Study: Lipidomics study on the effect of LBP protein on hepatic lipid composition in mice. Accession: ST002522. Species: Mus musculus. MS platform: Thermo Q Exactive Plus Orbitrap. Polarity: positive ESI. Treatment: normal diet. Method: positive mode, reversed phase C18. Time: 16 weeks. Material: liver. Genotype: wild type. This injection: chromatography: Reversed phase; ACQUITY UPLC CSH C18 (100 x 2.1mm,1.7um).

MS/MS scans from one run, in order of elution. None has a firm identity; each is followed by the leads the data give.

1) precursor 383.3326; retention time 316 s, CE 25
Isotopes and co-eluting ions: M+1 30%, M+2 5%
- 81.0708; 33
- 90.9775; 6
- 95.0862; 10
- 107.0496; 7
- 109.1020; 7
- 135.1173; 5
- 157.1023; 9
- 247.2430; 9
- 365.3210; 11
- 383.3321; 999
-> Tentatively 3,5-cholestadien-7-one, CC(C)CCCC(C)C1CCC2C3C(=O)C=C4C=CCCC4(C)C3CCC12C (C27H42O, [M+H]+). Confidence 0.51.
Ranked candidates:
- 0.51 3,5-cholestadien-7-one, CC(C)CCCC(C)C1CCC2C3C(=O)C=C4C=CCCC4(C)C3CCC12C as [M+H]+
- 0.13 CC(C)CCCC(C)C1CCC2C3=CC=C4CC(=O)CCC4(C)C3CCC21C as [M+H]+
- 0.04 7-Oxocholesterol, CC(C)CCCC(C)C1CCC2C3C(=O)C=C4CC(O)CCC4(C)C3CCC12C as [M+H-H2O]+
- 0.04 CC(C)CCCC(C)C1CCC2C3C(C=O)=C4C=CCCC4(C)C3CCC12C as [M+H]+
- 0.28 not listed
Assigned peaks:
- 81.0708 = C6H9+
- 95.0862 = C7H11+
- 107.0496 = C7H7O+
- 109.1020 = C8H13+
- 135.1173 = C10H15+
- 157.1023 = C12H13+
- 383.3321 = C27H43O+ precursor

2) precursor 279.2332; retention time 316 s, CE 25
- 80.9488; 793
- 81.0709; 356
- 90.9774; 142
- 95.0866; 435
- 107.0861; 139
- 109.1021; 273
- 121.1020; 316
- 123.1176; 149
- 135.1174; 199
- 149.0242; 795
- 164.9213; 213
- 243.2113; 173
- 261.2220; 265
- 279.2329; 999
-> Ion formula C18H31O2+; adduct and structure open. Confidence 1.00. The spectrum may be mixed.
Assigned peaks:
- 81.0709 = C6H9+
- 95.0866 = C7H11+
- 107.0861 = C8H11+
- 109.1021 = C8H13+
- 121.1020 = C9H13+
- 123.1176 = C9H15+
- 135.1174 = C10H15+
- 279.2329 = C18H31O2+ precursor

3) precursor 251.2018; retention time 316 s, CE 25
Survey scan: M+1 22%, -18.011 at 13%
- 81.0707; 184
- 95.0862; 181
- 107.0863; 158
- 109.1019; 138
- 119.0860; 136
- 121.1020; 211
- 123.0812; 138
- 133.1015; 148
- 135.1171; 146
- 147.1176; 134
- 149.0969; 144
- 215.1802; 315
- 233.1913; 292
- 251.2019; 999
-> Ion formula C16H27O2+; adduct and structure open. Confidence 1.00.
Assigned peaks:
- 81.0707 = C6H9+
- 95.0862 = C7H11+
- 107.0863 = C8H11+
- 109.1019 = C8H13+
- 119.0860 = C9H11+
- 121.1020 = C9H13+
- 123.0812 = C8H11O+
- 133.1015 = C10H13+
- 135.1171 = C10H15+
- 147.1176 = C11H15+
- 149.0969 = C10H13O+
- 233.1913 = C16H25O+
- 251.2019 = C16H27O2+ precursor

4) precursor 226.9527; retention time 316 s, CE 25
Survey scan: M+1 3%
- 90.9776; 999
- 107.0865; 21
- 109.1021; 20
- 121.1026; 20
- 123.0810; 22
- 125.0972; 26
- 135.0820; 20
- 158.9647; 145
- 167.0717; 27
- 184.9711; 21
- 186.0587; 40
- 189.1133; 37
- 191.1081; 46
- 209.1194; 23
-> Likely salt cluster ion: C3HO4F3Na3+. Confidence 0.97.

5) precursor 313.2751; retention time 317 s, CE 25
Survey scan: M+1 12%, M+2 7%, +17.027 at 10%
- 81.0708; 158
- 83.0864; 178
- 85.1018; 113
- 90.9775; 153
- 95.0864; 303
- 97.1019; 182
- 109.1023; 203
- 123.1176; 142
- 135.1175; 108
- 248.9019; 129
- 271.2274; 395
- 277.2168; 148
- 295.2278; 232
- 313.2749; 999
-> Ion formula C19H37O3+; adduct and structure open. Possibly formed in the source. Confidence 0.99.
Assigned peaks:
- 81.0708 = C6H9+
- 83.0864 = C6H11+
- 85.1018 = C6H13+
- 95.0864 = C7H11+
- 97.1019 = C7H13+
- 109.1023 = C8H13+
- 123.1176 = C9H15+
- 135.1175 = C10H15+
- 313.2749 = C19H37O3+ precursor

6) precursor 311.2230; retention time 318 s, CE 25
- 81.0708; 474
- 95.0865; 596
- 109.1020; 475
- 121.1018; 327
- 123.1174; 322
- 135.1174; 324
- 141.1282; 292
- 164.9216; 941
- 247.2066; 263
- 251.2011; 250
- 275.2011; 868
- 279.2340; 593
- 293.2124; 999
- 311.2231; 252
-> Ion formula C18H31O4+; adduct and structure open. The spectrum may be mixed.

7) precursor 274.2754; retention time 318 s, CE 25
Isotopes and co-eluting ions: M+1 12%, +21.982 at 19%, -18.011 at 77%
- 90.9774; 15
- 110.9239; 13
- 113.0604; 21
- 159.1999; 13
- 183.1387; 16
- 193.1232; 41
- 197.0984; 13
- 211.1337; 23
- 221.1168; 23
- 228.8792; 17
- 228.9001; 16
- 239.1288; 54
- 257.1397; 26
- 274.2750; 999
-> Best ion formula, uncertain: C16H36NO2+.

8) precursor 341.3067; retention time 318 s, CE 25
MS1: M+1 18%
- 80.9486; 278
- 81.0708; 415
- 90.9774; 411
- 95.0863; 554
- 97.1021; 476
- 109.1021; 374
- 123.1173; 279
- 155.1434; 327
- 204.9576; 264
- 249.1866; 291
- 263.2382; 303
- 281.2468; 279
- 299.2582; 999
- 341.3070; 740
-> Ion C21H41O3+, likely [M+H]+ of C21H40O3; structure open. Confidence 0.82.
Assigned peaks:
- 81.0708 = C6H9+
- 95.0863 = C7H11+
- 97.1021 = C7H13+
- 109.1021 = C8H13+
- 123.1173 = C9H15+
- 155.1434 = C10H19O+
- 341.3070 = C21H41O3+ precursor

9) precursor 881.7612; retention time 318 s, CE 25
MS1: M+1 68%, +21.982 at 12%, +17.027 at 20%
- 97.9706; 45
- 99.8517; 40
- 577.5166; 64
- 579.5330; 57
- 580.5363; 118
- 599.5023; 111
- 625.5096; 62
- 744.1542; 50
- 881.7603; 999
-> Ion formula C55H102NaO6+; adduct and structure open. A better scan would help confirm this.

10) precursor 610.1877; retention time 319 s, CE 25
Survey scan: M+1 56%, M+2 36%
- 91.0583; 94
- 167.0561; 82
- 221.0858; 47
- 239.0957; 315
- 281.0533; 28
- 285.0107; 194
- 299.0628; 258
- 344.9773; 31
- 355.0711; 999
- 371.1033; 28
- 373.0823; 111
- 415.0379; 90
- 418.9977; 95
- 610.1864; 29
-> Likely siloxane background ion. Confidence 0.95.

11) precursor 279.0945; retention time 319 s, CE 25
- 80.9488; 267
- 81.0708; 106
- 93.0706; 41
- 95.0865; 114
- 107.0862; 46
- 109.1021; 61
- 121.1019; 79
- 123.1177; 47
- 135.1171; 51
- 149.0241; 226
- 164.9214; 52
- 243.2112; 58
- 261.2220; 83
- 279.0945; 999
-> Best ion formula, uncertain: C18H16OP+. The call may need more than this one scan. The spectrum may be mixed.

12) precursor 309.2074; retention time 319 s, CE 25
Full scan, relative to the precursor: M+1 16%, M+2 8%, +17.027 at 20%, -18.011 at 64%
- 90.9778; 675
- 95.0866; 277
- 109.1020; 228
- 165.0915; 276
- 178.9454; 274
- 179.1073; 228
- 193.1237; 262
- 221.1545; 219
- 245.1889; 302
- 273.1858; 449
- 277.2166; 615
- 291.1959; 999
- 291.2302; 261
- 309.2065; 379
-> Best ion formula, uncertain: C18H29O4+. The call may need more than this one scan.

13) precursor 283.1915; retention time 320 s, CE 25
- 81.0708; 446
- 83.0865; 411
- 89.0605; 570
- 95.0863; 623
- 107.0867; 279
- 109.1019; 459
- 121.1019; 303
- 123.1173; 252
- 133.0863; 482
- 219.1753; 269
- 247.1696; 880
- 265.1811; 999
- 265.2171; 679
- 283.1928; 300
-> Ion C16H27O4+, likely [M+H]+ of C16H26O4; structure open. Confidence 0.85. The spectrum may be mixed.
Assigned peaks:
- 81.0708 = C6H9+
- 83.0865 = C6H11+
- 95.0863 = C7H11+
- 107.0867 = C8H11+
- 109.1019 = C8H13+
- 121.1019 = C9H13+
- 123.1173 = C9H15+
- 219.1753 = C15H23O+
- 283.1928 = C16H27O4+ precursor

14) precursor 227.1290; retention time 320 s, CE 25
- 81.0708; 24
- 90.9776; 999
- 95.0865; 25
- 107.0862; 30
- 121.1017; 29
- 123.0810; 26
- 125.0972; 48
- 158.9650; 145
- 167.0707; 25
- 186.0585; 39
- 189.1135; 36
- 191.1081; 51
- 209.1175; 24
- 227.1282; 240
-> Best ion formula, uncertain: C12H19O4+. Possibly formed in the source. Some main peaks are unassigned, so the spectrum may be mixed. The spectrum may be mixed.

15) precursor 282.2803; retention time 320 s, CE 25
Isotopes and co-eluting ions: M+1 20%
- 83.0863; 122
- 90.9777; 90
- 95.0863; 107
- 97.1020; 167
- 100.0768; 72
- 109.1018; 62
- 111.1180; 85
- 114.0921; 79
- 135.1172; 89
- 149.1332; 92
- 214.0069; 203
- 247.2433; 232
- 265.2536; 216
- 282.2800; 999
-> Ion formula C18H36NO+; adduct and structure open. Confidence 1.00.
Assigned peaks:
- 83.0863 = C6H11+
- 95.0863 = C7H11+
- 97.1020 = C7H13+
- 100.0768 = C5H10NO+
- 109.1018 = C8H13+
- 111.1180 = C8H15+
- 114.0921 = C6H12NO+
- 135.1172 = C10H15+
- 149.1332 = C11H17+
- 247.2433 = C18H31+
- 282.2800 = C18H36NO+ precursor

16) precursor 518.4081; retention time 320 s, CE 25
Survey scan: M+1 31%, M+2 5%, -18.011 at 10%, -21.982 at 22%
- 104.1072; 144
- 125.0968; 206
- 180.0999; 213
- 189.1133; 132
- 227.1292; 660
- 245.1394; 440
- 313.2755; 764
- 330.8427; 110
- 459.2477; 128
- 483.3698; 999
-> Ion formula C28H56NO7+; adduct and structure open. Confidence 0.99.
Assigned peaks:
- 125.0968 = C8H13O+
- 189.1133 = C9H17O4+
- 227.1292 = C12H19O4+
- 313.2755 = C19H37O3+

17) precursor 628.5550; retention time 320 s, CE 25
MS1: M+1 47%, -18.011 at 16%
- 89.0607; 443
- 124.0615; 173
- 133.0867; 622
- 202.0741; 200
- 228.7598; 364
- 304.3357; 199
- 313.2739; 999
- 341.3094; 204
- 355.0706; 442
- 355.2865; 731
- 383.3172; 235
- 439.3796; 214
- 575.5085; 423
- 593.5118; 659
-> Ion formula C37H74NO6+; adduct and structure open. A better scan would help confirm this.

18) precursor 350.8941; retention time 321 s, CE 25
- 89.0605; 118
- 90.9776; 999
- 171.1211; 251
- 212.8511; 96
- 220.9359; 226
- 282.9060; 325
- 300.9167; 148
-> Likely inorganic or metal-containing ion. Confidence 0.80.

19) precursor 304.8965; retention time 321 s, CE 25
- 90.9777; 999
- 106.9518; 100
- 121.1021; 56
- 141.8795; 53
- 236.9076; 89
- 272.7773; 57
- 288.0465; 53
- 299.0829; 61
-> Likely inorganic or metal-containing ion. A better scan would help confirm this. Confidence 0.78.

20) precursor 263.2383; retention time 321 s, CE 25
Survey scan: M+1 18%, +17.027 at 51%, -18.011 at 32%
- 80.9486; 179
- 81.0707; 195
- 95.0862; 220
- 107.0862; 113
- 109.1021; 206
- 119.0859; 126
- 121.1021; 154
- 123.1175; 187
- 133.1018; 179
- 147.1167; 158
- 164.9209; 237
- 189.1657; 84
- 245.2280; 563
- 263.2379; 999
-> A weak lead: FA 18:2, C18H32O2, [M+H-H2O]+. Confidence 0.67.
Assigned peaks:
- 81.0707 = C6H9+
- 95.0862 = C7H11+
- 107.0862 = C8H11+
- 109.1021 = C8H13+
- 119.0859 = C9H11+
- 121.1021 = C9H13+
- 123.1175 = C9H15+
- 133.1018 = C10H13+
- 189.1657 = C14H21+
- 245.2280 = C18H29+
- 263.2379 = C18H31O+ precursor

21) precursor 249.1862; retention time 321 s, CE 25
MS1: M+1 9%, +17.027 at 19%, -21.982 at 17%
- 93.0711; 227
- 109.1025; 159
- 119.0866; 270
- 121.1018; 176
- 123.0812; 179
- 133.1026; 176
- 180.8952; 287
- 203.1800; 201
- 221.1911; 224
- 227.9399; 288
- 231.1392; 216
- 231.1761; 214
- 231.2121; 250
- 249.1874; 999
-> Best ion formula, uncertain: C16H25O2+. Confidence 0.81.
Ranked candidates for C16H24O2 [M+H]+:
- 0.10 C=C1C(OC=O)CC2C3C(C(C)C)CCC2(C)C13
- 0.04 C=C(C)CCCC1(C)OC(=O)C12CC=C(C)CC2
- 0.86 not listed
Assigned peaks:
- 93.0711 = C7H9+
- 109.1025 = C8H13+
- 119.0866 = C9H11+
- 121.1018 = C9H13+
- 123.0812 = C8H11O+
- 133.1026 = C10H13+
- 221.1911 = C15H25O+
- 231.1761 = C16H23O+
- 249.1874 = C16H25O2+ precursor

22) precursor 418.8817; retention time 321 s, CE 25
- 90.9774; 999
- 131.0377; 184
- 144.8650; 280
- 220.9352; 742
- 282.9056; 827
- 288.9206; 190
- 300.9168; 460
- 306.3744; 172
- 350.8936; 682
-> Likely inorganic or metal-containing ion. Confidence 0.80.

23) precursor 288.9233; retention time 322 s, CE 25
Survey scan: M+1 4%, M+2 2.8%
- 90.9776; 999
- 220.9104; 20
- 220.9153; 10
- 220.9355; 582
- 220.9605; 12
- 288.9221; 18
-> Likely inorganic or metal-containing ion. Confidence 0.65.

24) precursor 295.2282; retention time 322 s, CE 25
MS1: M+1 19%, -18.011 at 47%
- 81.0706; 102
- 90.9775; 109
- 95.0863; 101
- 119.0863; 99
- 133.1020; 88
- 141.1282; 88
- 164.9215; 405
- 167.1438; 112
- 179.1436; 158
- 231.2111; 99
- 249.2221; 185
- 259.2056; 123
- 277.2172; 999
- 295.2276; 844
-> Ion formula C18H31O3+; adduct and structure open.

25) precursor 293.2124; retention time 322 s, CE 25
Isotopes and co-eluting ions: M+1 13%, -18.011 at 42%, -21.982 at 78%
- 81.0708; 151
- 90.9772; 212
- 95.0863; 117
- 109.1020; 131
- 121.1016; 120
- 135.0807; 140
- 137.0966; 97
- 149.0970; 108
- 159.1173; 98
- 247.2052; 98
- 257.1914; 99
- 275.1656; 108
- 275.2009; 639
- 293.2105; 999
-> Neutral losses: 2 H2O to 257.1914. By mass alone: 149.0970 C10H13O+, 109.1020 C8H13+, 95.0863 C7H11+, 81.0708 C6H9+.

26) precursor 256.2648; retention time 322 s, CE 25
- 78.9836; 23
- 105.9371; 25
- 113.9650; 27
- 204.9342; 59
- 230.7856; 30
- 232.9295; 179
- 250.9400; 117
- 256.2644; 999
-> Likely inorganic or metal-containing ion. Confidence 0.80. The spectrum may be mixed.

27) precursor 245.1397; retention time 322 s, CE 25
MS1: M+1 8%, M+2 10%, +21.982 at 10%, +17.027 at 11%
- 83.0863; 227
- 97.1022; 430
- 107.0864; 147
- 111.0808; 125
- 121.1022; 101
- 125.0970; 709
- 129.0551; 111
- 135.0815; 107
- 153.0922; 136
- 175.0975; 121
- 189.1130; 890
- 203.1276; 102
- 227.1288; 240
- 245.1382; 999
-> Neutral losses: C6H10O5 to 83.0863. By mass alone: 125.0970 C8H13O+, 121.1022 C9H13+, 107.0864 C8H11+, 97.1022 C7H13+, 83.0863 C6H11+.

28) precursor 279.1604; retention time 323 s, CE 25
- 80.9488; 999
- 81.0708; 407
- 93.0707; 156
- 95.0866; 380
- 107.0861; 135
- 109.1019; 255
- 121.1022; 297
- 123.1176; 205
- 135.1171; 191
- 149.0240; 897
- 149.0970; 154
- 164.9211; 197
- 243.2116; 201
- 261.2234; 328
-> Ion formula C16H23O4+; adduct and structure open. Confidence 0.99. The spectrum may be mixed.
Assigned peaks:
- 81.0708 = C6H9+
- 93.0707 = C7H9+
- 95.0866 = C7H11+
- 107.0861 = C8H11+
- 109.1019 = C8H13+
- 121.1022 = C9H13+
- 123.1176 = C9H15+
- 135.1171 = C10H15+
- 149.0240 = C8H5O3+
- 149.0970 = C10H13O+

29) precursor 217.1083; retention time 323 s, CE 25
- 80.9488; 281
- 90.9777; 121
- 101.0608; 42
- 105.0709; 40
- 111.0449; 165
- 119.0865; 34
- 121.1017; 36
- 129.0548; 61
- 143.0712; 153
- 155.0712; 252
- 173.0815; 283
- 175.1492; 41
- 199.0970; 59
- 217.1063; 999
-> By mass alone: 155.0712 C8H11O3+, 143.0712 C7H11O3+, 111.0449 C6H7O2+, 101.0608 C5H9O2+. The spectrum may be mixed.
